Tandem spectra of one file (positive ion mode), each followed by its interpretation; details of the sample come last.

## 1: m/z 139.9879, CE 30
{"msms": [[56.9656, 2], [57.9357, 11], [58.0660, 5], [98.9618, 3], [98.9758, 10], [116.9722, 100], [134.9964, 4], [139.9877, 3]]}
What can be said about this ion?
Likely inorganic or metal-containing ion. Confidence 0.80. Eluted at 4.8 min.

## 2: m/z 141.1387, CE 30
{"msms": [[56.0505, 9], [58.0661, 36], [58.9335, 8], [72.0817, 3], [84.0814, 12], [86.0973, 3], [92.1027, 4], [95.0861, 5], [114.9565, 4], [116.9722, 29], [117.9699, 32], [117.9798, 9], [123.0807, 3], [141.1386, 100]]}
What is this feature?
Ion formula probably C8H17N2+. The spectrum may be mixed. Eluted at 4.8 min.

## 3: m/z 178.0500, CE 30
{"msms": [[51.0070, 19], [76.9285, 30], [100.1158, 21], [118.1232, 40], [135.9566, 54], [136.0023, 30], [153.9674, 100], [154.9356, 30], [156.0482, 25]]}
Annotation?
Likely nickel adduct ion: NiC6H16O2+. Confidence 0.69. Eluted at 4.8 min.

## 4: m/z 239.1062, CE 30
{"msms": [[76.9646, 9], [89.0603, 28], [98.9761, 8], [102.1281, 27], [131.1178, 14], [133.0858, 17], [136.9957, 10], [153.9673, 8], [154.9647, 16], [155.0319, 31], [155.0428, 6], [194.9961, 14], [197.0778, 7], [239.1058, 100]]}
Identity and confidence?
Ion formula probably C8H19N2O4S+. The call may need more than this one scan. The spectrum may be mixed. Eluted at 4.8 min.

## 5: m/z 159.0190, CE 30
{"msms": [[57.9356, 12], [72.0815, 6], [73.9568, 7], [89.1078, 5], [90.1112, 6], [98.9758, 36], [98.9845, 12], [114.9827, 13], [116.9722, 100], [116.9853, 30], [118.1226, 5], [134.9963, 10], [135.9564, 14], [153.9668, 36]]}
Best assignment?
Likely inorganic or metal-containing ion. Confidence 0.80. Eluted at 4.8 min.

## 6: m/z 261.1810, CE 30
{"msms": [[98.9758, 16], [99.9792, 6], [100.0763, 5, "C5H10NO+ loss of C7H15NO3"], [112.0759, 5, "C6H10NO+ loss of C6H15NO3"], [114.0916, 100, "C6H12NO+ loss of C6H13NO3"], [116.9861, 8], [118.9674, 11], [149.0233, 12], [158.1176, 54, "C8H16NO2+ loss of C4H9NO2"], [159.0503, 15], [159.9698, 6], [176.9830, 7], [177.9802, 41], [261.1808, 85, "precursor"]]}
Best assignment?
Ion formula probably C12H25N2O4+. The call may need more than this one scan. Confidence 0.70. Eluted at 4.8 min.

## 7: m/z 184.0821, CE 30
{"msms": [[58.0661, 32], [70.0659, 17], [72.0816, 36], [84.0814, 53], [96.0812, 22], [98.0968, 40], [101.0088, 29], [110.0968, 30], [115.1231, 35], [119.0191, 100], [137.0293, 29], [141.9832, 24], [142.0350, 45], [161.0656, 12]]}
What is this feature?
Mass differences fit C3H6 to 142.0350. The spectrum may be mixed. Eluted at 4.8 min.

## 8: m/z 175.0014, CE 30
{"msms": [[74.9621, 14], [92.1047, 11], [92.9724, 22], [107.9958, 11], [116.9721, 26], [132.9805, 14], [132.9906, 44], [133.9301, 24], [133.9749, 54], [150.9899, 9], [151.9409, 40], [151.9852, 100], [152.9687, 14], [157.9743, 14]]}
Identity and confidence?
Likely inorganic or metal-containing ion. Confidence 0.80. The spectrum may be mixed. Eluted at 4.8 min.

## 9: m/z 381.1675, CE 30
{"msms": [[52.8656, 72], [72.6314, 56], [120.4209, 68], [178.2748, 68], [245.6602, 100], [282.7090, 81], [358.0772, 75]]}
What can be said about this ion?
Ion formula C21H26NaO5+; adduct and structure open. This ion alone may not settle the call. Some main peaks are unassigned, so the spectrum may be mixed. Eluted at 4.8 min.

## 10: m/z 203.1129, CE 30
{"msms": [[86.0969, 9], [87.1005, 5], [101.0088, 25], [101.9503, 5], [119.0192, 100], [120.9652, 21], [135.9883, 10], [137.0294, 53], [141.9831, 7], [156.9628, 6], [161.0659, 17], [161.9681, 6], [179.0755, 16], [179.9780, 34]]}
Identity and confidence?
Likely magnesium adduct ion: MgC8H19O4+. Confidence 0.80. Eluted at 4.8 min.

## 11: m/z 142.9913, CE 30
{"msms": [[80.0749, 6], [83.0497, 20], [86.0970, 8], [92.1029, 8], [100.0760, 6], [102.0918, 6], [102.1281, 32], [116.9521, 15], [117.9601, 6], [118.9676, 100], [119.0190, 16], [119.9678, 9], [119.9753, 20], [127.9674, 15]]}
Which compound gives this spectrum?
Likely copper adduct ion: CuC6H8+. Confidence 0.79. The spectrum may be mixed. Eluted at 4.8 min.

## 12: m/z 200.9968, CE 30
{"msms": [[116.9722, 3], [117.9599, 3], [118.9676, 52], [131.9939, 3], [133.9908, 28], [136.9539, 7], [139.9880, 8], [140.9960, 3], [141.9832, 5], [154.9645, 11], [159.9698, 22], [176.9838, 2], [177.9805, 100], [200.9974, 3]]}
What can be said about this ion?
Likely inorganic or metal-containing ion. Confidence 0.80. Eluted at 4.8 min.

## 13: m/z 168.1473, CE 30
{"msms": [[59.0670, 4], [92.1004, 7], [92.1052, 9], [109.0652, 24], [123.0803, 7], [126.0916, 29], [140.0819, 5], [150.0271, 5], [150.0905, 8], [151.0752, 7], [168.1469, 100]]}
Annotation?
Ion formula C7H19N3Na+; adduct and structure open. This ion alone may not settle the call. Eluted at 4.8 min.

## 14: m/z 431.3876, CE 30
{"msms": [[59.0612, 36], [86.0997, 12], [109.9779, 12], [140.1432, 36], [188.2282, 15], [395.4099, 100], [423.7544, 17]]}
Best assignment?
Unassigned. Eluted at 4.9 min.

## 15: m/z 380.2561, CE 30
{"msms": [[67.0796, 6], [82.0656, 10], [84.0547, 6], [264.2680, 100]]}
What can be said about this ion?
Tentatively the lipid SPBP 18:1;O2 (C18H38NO5P, [M+H]+). Eluted at 4.9 min.

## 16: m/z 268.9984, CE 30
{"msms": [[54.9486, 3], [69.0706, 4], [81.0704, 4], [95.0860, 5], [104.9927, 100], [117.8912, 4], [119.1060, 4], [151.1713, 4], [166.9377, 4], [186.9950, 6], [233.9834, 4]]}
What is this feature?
Likely salt cluster ion: C6H9O6Na4+. Confidence 0.97. The spectrum may be mixed. Eluted at 4.9 min.

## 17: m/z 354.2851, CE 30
{"msms": [[53.0628, 6], [59.0499, 23, "C3H7O+"], [92.1049, 10], [103.0759, 100, "C5H11O2+"], [156.0148, 11], [225.8740, 9], [233.8035, 9]]}
Identity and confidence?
C17H40NO6+; most likely C17H36O6 as [M+NH4]+. No structure assigned. Likely class: Organooxygen compounds. A better scan would help confirm this. Confidence 0.88. Eluted at 4.9 min.
Ranked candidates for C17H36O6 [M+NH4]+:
0.38 CCCCOCCOCCOCOCCOCCOCCCC
0.62 not listed

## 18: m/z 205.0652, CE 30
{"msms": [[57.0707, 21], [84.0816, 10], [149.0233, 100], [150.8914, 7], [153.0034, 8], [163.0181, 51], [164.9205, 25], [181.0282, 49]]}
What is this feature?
Mass differences fit C3H6 to 163.0181. The spectrum may be mixed. Eluted at 4.9 min.

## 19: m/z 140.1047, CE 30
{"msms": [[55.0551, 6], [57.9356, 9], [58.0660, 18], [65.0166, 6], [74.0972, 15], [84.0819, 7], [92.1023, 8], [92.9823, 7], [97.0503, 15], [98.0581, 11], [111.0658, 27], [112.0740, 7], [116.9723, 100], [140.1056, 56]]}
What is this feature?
Unknown. The spectrum may be mixed. Eluted at 4.9 min.

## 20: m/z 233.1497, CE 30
{"msms": [[62.9824, 3], [92.1037, 4], [113.0837, 13], [130.0863, 100, "C6H12NO2+ loss of C4H9NO2"], [233.1498, 29, "precursor"]]}
Annotation?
Ion formula probably C10H21N2O4+. Likely class: Carboxylic acids and derivatives. Confidence 0.81. Eluted at 4.9 min.

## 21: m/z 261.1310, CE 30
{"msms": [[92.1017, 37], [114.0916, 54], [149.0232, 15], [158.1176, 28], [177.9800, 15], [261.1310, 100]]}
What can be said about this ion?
Ion formula C10H22NaO6+; adduct and structure open. This ion alone may not settle the call. Some main peaks are unassigned, so the spectrum may be mixed. The spectrum may be mixed. Eluted at 4.9 min.

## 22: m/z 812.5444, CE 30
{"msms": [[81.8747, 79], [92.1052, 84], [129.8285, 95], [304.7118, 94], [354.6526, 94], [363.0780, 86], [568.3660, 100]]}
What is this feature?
Ion formula probably C44H79NO10P+. A better scan would help confirm this. Some main peaks are unassigned, so the spectrum may be mixed. Eluted at 4.9 min.

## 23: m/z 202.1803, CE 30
{"msms": [[62.0608, 10, "C2H8NO+ loss of C9H16O"], [70.8818, 4], [86.0970, 12, "C5H12N+ loss of C6H12O2"], [102.0918, 34, "C5H12NO+ loss of C6H12O"], [137.0412, 5], [146.1172, 4, "C7H16NO2+ loss of C4H8"], [189.7741, 4], [202.1801, 100, "precursor"]]}
What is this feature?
Likely 4-Hydroxy-1-(2-hydroxyethyl)-2,2,6,6-tetramethylpiperidine, CC1(C)CC(O)CC(C)(C)N1CCO (C11H23NO2, [M+H]+). Likely class: Piperidines. Confidence 0.74. Eluted at 4.9 min.
Ranked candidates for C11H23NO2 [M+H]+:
0.74 4-Hydroxy-1-(2-hydroxyethyl)-2,2,6,6-tetramethylpiperidine, CC1(C)CC(O)CC(C)(C)N1CCO
0.04 1-(2-hydroxyethyl)-2,2,5,6-tetramethylpiperidin-4-ol, CC1C(O)CC(C)(C)N(CCO)C1C
0.04 1-(2-hydroxyethyl)-2,2,5,5-tetramethylpiperidin-4-ol, CC1(C)CN(CCO)C(C)(C)CC1O
0.18 not listed

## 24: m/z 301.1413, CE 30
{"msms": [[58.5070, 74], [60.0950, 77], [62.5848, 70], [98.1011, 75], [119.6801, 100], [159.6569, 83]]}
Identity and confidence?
Ion formula probably C16H22NaO4+. This ion alone may not settle the call. Some main peaks are unassigned, so the spectrum may be mixed. Eluted at 4.9 min.

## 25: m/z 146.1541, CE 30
{"msms": [[58.0660, 14, "C3H8N+ loss of C5H12O"], [72.0816, 100, "C4H10N+ loss of C4H10O"], [75.0924, 9], [84.0815, 4], [86.0608, 1], [86.0971, 23, "C5H12N+ loss of C3H8O"], [100.1123, 12, "C6H14N+ loss of C2H6O"], [104.1075, 17, "C5H14NO+ loss of C3H6"], [110.0969, 3], [112.1124, 26, "C7H14N+ loss of CH6O"], [128.1072, 10], [128.1433, 1], [129.1387, 21], [146.1539, 42, "precursor"]]}
Best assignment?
C8H20NO+; most likely C8H19NO as [M+H]+. No structure assigned. Likely class: Organonitrogen compounds. Confidence 0.85. The spectrum may be mixed. Eluted at 4.9 min.

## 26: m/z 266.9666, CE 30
{"msms": [[92.1002, 7], [92.1052, 12], [98.9846, 38, "H4O4P+ loss of C3H5O6P"], [104.9925, 11], [140.9947, 100, "C2H6O5P+ loss of CH3O5P"], [168.9894, 97, "C3H6O6P+ loss of H3PO4"], [169.0849, 7], [215.8224, 7], [234.9413, 7, "C2H5O9P2+ loss of CH4O"]]}
Best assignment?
[M+H]+ of C3H8O10P2; a weak lead is 2,3-Bisphosphoglyceric acid, O=C(O)C(COP(=O)(O)O)OP(=O)(O)O or something close to it. Likely class: Organic phosphonic acids and derivatives. Confidence 0.61. Eluted at 4.9 min.
Ranked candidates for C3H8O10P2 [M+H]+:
0.37 2,3-Bisphosphoglyceric acid, O=C(O)C(COP(=O)(O)O)OP(=O)(O)O
0.09 1,3-Bisphosphoglyceric acid, O=C(OP(=O)(O)O)C(O)COP(=O)(O)O
0.03 (1,2-dihydroxy-3-oxo-3-phosphonooxypropyl)phosphonic acid, O=C(OP(=O)(O)O)C(O)C(O)P(=O)(O)O
0.51 not listed

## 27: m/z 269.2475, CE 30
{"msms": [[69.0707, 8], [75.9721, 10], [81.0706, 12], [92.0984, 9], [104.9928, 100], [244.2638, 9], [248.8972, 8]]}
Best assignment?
Unassigned. The spectrum may be mixed. Eluted at 4.9 min.

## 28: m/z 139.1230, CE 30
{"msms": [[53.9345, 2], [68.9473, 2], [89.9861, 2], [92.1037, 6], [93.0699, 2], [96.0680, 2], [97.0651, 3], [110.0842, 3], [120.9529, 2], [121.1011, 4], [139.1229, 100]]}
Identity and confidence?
Ion formula probably C8H15N2+. Eluted at 5.0 min.

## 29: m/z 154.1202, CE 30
{"msms": [[53.8986, 13], [70.8801, 15], [72.0817, 31, "C4H10N+ loss of C3H7NaO"], [111.0656, 38], [112.0755, 17], [154.1234, 100]]}
Best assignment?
Ion formula probably C7H17NNaO+. A better scan would help confirm this. Confidence 0.79. The spectrum may be mixed. Eluted at 5.0 min.

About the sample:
Organism or sample type: Homo sapiens
Instrument: Thermo Q Exactive Orbitrap
Extract: MeOH:MeCN:H2O (5:3:2)
Material: cultured CD34+-derived reticulocytes
Method: lipidomics, positive mode
Dataset: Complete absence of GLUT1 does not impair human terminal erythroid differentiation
